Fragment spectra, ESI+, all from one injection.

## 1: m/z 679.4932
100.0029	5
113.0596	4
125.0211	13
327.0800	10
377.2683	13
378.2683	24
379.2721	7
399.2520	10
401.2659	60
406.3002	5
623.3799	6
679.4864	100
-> Fragments with one fitting formula: 113.0596 C6H9O2+, 100.0029 C3H2NO3+. No confident formula. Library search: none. RT = 15.6 min

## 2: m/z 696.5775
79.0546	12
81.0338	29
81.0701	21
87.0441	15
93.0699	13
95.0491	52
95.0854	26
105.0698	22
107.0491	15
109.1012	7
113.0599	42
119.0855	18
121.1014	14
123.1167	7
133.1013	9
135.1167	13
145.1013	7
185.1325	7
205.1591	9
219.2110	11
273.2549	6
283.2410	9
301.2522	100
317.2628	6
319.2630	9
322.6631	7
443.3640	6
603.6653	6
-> Tentative composition C41H78NO7+. Estimated probability 0.65. RT = 15.2 min.
Fragment ions: 79.0546 C6H7+; 81.0338 C5H5O+; 81.0701 C6H9+; 87.0441 C4H7O2+; 93.0699 C7H9+; 95.0491 C6H7O+; 95.0854 C7H11+; 105.0698 C8H9+; 107.0491 C7H7O+; 109.1012 C8H13+; 113.0599 C6H9O2+; 119.0855 C9H11+; 123.1167 C9H15+; 133.1013 C10H13+; 135.1167 C10H15+; 145.1013 C11H13+; 185.1325 C14H17+; 205.1591 C14H21O+; 219.2110 C16H27+; 301.2522 C21H33O+; 319.2630 C21H35O2+

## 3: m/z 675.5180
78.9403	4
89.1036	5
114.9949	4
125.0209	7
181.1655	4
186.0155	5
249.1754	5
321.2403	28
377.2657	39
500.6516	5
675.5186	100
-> Tentative formulas, best first: C39H72NaO7+ (56% of fragment height). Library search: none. RT = 15.7 min

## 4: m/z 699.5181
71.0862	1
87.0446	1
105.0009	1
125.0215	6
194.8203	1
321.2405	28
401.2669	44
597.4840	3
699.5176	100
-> Tentative composition C41H72NaO7+. A better scan would help confirm this. Estimated probability 0.76. RT = 15.3 min.
Fragment ions: 125.0215 C4H6NaO3+; 321.2405 C18H34NaO3+; 401.2669 C23H38NaO4+; 597.4840 C37H66NaO4+; 699.5176 precursor

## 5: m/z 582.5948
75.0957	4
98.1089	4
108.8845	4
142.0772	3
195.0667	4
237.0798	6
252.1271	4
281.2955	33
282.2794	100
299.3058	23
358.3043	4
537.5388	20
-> C36H76N3O2+; most likely C36H72N2O2 as [M+NH4]+. No structure assigned. Estimated probability 0.75. RT = 15.5 min.
Fragment ions: 281.2955 C18H37N2+; 282.2794 C18H36NO+; 299.3058 C18H39N2O+
Ranked candidates for C36H72N2O2 [M+NH4]+: N-[2-(hexadecanoylamino)ethyl]octadecanamide, CCCCCCCCCCCCCCCCCC(=O)NCCNC(=O)CCCCCCCCCCCCCCC, p=45%; something else, p=55%

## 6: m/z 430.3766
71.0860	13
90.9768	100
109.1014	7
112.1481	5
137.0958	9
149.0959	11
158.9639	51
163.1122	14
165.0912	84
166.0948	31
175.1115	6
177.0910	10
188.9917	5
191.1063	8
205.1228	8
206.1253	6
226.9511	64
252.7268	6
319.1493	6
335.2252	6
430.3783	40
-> Tentative composition C29H49O2+. The selected precursor is its M+1 isotope peak. RT = 15.1 min

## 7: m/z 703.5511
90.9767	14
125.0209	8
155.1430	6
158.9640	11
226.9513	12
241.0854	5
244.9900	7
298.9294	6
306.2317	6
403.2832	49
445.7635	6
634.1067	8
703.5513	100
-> Tentative composition C43H75O7+. RT = 15.7 min

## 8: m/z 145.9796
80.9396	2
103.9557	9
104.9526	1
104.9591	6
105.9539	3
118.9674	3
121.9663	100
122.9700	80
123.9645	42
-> Reads as inorganic or metal-containing ion. Estimated probability 0.80. RT = 15.8 min

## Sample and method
Organisms in the study include: Homo sapiens, Solanum lycopersicum
Acquired on: Q Exactive
Sample metadata: group: mixture percent fecal 1_fecal 2_tomato_serum: 50_0_50_0; material: mixture of extracts; extract: 70/30 methanol/water, SPE; method: C18-polar chromatography, positive mode, Q Exactive
Project: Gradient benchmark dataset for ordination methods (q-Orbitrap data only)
